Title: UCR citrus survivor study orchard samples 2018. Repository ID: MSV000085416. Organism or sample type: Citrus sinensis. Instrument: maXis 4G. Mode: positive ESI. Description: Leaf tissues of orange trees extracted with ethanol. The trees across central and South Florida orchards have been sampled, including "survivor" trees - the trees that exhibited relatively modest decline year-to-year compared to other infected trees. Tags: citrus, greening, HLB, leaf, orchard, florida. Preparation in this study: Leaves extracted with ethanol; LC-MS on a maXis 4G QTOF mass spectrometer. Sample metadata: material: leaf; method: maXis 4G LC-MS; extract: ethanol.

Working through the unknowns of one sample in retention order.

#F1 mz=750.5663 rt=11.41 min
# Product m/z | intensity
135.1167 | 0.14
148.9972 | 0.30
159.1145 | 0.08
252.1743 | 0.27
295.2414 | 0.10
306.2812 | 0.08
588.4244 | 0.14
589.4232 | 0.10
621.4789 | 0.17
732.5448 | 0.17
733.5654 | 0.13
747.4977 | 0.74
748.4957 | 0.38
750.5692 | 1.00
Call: Low-mass fragments fit 135.1167 C10H15+. Formula: undetermined. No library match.

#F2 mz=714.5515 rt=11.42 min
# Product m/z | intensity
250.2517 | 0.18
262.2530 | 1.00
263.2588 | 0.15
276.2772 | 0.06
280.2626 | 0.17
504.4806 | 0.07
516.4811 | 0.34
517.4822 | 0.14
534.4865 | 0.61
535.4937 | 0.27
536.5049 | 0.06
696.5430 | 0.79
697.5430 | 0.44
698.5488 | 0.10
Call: Tentatively the lipid HexCer 34:2;O3 (C40H75NO9, [M+H]+).

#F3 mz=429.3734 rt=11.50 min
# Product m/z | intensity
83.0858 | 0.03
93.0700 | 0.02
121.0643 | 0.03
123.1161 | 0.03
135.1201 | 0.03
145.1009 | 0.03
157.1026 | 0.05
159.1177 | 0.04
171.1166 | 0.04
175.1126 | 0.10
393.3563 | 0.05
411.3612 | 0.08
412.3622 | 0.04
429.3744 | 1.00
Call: Ion formula C29H49O2+; adduct and structure open.

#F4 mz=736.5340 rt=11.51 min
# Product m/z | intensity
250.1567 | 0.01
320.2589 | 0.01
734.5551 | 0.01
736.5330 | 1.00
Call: Ion formula C40H75NNaO9+; adduct and structure open. This scan alone may not settle the call.
Assigned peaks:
  320.2589 C20H34NO2+
  736.5330 C40H75NNaO9+ (precursor)

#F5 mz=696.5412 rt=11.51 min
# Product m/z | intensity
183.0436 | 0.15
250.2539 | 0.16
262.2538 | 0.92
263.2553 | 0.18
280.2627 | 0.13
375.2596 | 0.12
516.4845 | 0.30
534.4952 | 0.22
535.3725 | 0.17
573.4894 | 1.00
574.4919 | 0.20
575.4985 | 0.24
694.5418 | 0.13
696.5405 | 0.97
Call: C40H74NO8+; most likely C40H73NO8 as [M+H]+. No structure assigned. Likely class: Sphingolipids.
Assigned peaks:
  183.0436 C12H7O2+
  250.2539 C17H32N+
  262.2538 C18H32N+
  573.4894 C37H65O4+
  696.5405 C40H74NO8+ (precursor)

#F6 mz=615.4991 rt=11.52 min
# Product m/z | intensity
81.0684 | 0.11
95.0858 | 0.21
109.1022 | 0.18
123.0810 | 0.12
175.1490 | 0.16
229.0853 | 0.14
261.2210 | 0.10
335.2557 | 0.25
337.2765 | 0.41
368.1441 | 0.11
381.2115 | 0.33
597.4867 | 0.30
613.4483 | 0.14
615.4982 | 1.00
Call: Ion formula C39H67O5+; adduct and structure open.

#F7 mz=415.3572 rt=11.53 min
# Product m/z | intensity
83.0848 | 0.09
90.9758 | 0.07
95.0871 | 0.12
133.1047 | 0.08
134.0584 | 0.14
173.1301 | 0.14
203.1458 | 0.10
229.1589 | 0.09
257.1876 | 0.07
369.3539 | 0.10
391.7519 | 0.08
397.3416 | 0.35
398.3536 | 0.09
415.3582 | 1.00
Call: Best ion formula, uncertain: C28H47O2+.

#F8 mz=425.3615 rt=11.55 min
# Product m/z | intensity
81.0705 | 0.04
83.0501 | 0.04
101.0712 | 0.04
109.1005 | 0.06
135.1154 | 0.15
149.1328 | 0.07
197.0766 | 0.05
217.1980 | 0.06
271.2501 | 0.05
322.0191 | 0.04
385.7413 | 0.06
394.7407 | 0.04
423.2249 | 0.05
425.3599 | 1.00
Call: Low-mass fragments fit 149.1328 C11H17+, 101.0712 C4H9N2O+, 81.0705 C6H9+. Formula: undetermined. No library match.

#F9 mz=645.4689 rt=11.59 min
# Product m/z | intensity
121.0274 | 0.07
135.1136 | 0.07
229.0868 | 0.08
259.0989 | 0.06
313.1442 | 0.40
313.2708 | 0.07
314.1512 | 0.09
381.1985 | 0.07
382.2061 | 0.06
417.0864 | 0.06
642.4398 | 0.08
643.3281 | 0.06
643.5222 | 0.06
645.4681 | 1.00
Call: Best ion formula, uncertain: C37H66NaO7+. This scan alone may not settle the call.

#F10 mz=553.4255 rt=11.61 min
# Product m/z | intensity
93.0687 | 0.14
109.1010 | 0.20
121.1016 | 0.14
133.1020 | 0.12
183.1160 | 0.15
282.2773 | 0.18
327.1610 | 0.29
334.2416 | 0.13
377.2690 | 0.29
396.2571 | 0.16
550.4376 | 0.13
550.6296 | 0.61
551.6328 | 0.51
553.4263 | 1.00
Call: Best ion formula, uncertain: C36H57O4+.

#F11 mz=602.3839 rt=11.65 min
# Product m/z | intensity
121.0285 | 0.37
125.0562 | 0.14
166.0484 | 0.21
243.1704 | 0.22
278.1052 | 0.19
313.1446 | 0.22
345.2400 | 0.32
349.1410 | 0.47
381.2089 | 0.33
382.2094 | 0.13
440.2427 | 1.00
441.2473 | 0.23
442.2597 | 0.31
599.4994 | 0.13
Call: Formula: undetermined. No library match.

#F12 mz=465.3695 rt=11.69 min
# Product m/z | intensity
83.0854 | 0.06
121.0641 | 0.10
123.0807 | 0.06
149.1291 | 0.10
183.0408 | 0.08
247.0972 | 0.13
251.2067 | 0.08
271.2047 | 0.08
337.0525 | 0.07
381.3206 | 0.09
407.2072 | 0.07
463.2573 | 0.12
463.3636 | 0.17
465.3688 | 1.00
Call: Low-mass fragments fit 149.1291 C6H17N2O2+, 123.0807 C8H11O+, 83.0854 C6H11+. Formula: undetermined. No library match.

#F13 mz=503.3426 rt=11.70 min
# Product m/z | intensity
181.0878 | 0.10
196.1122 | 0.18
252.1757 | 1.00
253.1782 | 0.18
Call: Best ion formula, uncertain: C36H43N2+. This scan alone may not settle the call.
Assigned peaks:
  196.1122 C14H14N+
  252.1757 C18H22N+

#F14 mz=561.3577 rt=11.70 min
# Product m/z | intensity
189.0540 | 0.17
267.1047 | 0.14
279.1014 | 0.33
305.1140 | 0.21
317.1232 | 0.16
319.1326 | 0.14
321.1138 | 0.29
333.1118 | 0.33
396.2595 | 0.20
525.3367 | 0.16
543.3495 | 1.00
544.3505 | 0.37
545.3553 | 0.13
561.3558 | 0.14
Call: Best ion formula, uncertain: C36H49O5+.
Assigned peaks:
  189.0540 C11H9O3+
  279.1014 C18H15O3+
  319.1326 C21H19O3+
  333.1118 C21H17O4+
  525.3367 C36H45O3+ (loss of 2 H2O)
  543.3495 C36H47O4+ (loss of H2O)
  561.3558 C36H49O5+ (precursor)

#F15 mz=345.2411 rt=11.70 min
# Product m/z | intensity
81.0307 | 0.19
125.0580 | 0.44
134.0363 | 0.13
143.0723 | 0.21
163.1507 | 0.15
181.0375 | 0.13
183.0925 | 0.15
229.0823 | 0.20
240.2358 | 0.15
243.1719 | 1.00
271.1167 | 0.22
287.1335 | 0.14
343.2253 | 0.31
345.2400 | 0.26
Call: Best ion formula, uncertain: C20H34NaO3+. This scan alone may not settle the call.

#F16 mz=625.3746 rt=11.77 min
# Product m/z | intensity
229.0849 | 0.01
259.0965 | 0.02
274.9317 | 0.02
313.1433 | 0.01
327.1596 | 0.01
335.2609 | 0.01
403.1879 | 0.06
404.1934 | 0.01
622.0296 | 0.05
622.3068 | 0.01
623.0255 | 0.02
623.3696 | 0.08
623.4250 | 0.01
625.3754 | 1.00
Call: Formula: undetermined. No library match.

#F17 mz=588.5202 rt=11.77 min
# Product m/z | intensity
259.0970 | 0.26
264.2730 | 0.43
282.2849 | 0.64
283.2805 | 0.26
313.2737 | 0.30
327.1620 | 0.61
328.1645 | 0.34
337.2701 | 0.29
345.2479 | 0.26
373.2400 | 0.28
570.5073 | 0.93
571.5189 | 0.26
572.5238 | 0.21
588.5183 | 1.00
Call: Best ion formula, uncertain: C34H70NO6+.

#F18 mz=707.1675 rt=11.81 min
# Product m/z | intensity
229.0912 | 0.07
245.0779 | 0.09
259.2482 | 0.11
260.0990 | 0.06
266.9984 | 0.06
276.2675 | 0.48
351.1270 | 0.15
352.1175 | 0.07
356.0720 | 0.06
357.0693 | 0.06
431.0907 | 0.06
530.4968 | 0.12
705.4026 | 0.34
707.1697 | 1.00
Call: Formula: undetermined. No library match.

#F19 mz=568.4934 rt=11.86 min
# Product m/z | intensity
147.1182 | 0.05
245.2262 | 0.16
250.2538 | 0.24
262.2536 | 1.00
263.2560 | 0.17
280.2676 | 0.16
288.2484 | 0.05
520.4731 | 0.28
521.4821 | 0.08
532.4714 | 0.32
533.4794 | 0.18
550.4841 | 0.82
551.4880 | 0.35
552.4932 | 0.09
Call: Tentatively the lipid Cer 34:2;O4 (C34H65NO5, [M+H]+).
Assigned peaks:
  245.2262 C18H29+
  250.2538 C17H32N+
  262.2536 C18H32N+
  520.4731 C33H62NO3+ (loss of CH4O2)
  532.4714 C34H62NO3+ (loss of 2 H2O)
  533.4794 C34H63NO3+•
  550.4841 C34H64NO4+ (loss of H2O)

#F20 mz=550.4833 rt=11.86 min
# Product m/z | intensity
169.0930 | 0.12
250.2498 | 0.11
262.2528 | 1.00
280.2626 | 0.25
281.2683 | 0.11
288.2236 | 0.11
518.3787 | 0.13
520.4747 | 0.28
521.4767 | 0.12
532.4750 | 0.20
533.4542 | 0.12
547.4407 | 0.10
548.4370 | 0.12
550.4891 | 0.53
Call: Formula candidates: C34H64NO4+ (score 0.61, explains 26%). Under C34H64NO4+: main product ions: 532.4750 C34H62NO3+, 520.4747 C33H62NO3+, 262.2528 C18H32N+. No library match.

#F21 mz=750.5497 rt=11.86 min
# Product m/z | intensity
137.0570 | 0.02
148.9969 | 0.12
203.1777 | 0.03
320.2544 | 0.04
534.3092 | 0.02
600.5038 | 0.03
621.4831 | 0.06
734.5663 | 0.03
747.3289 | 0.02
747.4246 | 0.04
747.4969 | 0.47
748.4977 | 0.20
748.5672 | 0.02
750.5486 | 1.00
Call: Best ion formula, uncertain: C41H77NNaO9+. Another ion of the same compound would help confirm this.

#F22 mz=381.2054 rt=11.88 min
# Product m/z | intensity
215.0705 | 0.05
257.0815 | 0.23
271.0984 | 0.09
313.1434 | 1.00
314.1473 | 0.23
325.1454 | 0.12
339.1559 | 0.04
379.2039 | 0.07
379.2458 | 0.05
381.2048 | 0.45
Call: Best ion formula, uncertain: C22H30NaO4+. This scan alone may not settle the call.

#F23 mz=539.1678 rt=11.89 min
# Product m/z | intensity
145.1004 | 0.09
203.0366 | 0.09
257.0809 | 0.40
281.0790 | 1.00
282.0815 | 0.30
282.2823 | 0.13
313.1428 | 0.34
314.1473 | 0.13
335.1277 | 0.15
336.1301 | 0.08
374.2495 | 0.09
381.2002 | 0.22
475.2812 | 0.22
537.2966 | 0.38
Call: Best ion formula, uncertain: C30H28NaO8+.
Assigned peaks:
  145.1004 C11H13+
  257.0809 C15H13O4+
  281.0790 C15H14NaO4+
  313.1428 C19H21O4+
  335.1277 C21H19O4+

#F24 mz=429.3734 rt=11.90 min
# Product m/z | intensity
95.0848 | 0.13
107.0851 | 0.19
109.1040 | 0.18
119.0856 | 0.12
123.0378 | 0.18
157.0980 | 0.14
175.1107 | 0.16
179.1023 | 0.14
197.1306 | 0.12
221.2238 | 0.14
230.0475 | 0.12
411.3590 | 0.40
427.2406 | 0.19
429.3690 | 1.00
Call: Low-mass fragments fit 119.0856 C9H11+, 107.0851 C8H11+. Formula: undetermined. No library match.

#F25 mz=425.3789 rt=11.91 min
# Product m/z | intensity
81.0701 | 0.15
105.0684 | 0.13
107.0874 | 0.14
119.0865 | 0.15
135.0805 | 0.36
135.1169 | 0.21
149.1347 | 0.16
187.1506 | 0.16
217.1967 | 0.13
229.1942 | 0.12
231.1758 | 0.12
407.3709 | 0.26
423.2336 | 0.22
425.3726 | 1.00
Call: Low-mass fragments fit 135.1169 C10H15+, 135.0805 C9H11O+, 81.0701 C6H9+. Formula: undetermined. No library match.

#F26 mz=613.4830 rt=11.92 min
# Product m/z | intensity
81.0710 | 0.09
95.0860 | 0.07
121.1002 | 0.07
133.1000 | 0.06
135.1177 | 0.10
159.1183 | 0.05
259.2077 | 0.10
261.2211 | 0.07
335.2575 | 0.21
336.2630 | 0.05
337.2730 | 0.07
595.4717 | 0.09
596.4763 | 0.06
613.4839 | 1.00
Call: Ion formula C39H65O5+; adduct and structure open. This scan alone may not settle the call.

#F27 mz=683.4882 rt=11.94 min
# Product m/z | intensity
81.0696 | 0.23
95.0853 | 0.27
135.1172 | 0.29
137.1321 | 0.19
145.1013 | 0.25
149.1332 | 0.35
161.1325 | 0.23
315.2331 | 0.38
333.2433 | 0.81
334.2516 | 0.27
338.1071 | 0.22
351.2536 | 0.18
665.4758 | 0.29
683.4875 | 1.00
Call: Mass differences fit H2O to 665.4758. Low-mass fragments fit 161.1325 C12H17+, 149.1332 C11H17+, 145.1013 C11H13+, 137.1321 C10H17+, 135.1172 C10H15+, 95.0853 C7H11+, 81.0696 C6H9+. Formula candidates: C40H68NaO7+ (score 0.17, explains 92%). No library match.

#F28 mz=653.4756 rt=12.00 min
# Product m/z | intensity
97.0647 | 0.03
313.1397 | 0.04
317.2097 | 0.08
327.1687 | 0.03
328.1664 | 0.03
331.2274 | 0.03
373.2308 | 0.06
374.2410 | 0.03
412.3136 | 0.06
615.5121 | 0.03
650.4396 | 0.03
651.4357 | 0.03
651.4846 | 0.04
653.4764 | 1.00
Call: Low-mass fragments fit 97.0647 C6H9O+. Formula: undetermined. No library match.

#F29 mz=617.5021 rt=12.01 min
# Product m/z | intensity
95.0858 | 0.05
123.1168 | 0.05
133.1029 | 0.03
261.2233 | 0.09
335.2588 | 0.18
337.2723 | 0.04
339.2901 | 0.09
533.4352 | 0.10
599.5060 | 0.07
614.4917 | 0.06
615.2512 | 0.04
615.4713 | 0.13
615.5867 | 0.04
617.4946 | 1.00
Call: Low-mass fragments fit 123.1168 C9H15+, 95.0858 C7H11+. Formula: undetermined. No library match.
